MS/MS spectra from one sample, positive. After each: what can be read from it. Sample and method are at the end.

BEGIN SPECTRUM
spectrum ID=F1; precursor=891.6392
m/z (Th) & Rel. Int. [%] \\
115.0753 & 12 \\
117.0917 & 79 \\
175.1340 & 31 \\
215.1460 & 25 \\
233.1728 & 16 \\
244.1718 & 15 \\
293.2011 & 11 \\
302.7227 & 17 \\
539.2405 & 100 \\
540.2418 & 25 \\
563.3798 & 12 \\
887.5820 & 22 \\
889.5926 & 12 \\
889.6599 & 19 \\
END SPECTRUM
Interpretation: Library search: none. No confident formula. By mass alone: 117.0917 C6H13O2+, 115.0753 C6H11O2+. tR 555 s.

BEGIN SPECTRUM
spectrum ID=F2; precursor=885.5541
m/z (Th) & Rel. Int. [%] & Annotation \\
87.0441 & 16 & C4H7O2+ \\
99.0822 & 19 &  \\
108.0854 & 15 &  \\
117.0904 & 53 & C6H13O2+ \\
175.1332 & 21 & C9H19O3+ \\
233.1739 & 24 & C12H25O4+ \\
270.7122 & 15 &  \\
547.2327 & 100 & C33H31N4O4+ \\
548.2359 & 33 &  \\
606.2515 & 19 &  \\
607.2531 & 90 & C35H35N4O6+ \\
608.2598 & 46 &  \\
679.4624 & 16 & C48H59N2O+ \\
885.5527 & 91 & C55H73N4O6+ precursor \\
END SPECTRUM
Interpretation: Ion C55H73N4O6+, likely [M+H]+ of C55H72N4O6; structure open. Likely class: Tetrapyrroles and derivatives. tR 562 s.
Chance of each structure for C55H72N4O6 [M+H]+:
  Pheophytin-b, C=Cc1c(C)c2cc3nc(c4c5[nH]c(cc6nc(cc1[nH]2)C(C=O)=C6CC)c(C)c5C(=O)C4C(=O)OC)C(CCC(=O)OCC=C(C)CCCC(C)CCCC(C)CCCC(C)C)C3C 21%
  C=CC1=C(C)c2cc3[nH]c(c4c5nc(cc6[nH]c(cc1n2)c(C=O)c6CC)C(C)=C5C(=O)C4C(=O)OC)C(CCC(=O)OCC=C(C)CCCC(C)CCCC(C)CCCC(C)C)C3C 8%
  C=CC1=C(C)C2=NC1=CC1=NC(=C(CC)C1=CO)C=c1[nH]c3c(c1C)C(=O)C(C(=O)OC)C=3C1=NC(=C2)C(C)C1CCC(=O)OCC=C(C)CCCC(C)CCCC(C)CCCC(C)C 5%
  none of these 66%

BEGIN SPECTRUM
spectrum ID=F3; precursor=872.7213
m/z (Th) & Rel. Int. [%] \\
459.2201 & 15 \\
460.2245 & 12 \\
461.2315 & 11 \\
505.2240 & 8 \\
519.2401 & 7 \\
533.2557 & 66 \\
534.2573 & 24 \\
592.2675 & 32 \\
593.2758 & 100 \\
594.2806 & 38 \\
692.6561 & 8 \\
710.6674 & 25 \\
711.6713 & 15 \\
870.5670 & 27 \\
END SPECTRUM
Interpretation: Ion formula C50H98NO10+; adduct and structure open. tR 555 s.

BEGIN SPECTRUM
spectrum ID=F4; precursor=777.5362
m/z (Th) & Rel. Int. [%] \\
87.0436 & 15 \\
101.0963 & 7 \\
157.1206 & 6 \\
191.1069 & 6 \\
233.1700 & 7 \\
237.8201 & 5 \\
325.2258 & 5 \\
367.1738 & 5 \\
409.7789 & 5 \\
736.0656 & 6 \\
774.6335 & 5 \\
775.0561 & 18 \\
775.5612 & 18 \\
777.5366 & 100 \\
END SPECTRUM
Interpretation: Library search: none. No confident formula. By mass alone: 101.0963 C6H13O+, 87.0436 C4H7O2+. tR 555 s.

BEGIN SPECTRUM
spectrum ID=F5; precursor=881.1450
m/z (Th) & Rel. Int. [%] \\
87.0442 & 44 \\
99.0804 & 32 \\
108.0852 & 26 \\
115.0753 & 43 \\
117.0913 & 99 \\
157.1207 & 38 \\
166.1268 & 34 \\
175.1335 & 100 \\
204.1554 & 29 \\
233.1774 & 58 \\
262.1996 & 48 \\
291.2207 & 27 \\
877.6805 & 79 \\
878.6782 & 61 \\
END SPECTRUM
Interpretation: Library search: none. No confident formula. By mass alone: 117.0913 C6H13O2+, 115.0753 C6H11O2+, 99.0804 C6H11O+, 87.0442 C4H7O2+. tR 559 s.

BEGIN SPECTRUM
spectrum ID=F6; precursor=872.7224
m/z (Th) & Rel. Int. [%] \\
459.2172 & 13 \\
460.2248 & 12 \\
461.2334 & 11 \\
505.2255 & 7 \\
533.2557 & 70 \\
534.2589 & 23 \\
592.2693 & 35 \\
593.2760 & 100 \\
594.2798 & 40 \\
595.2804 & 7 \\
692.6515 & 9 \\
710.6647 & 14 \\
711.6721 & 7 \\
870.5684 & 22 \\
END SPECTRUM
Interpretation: Ion formula C50H98NO10+; adduct and structure open. Some main peaks are unassigned, so the spectrum may be mixed. tR 556 s.

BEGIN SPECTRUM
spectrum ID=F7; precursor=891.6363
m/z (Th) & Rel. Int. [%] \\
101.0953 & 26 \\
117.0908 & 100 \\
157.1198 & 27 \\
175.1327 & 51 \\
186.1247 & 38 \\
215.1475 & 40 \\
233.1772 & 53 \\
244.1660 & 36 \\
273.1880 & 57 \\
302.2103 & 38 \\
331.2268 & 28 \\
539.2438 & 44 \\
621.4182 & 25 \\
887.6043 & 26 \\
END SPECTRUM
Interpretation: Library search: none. No confident formula. By mass alone: 117.0908 C6H13O2+. tR 557 s.

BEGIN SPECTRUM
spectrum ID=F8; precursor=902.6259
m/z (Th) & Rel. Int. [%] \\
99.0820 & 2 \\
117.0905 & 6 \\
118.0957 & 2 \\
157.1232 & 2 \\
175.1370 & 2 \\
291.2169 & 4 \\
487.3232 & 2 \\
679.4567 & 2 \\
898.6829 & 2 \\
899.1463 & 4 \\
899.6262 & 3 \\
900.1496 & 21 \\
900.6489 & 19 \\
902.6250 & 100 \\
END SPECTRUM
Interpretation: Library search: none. No confident formula. tR 556 s.

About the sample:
Source: Homo sapiens
Mass spectrometer: maXis
Sample metadata: material: feces
Title: Danone fermentation study
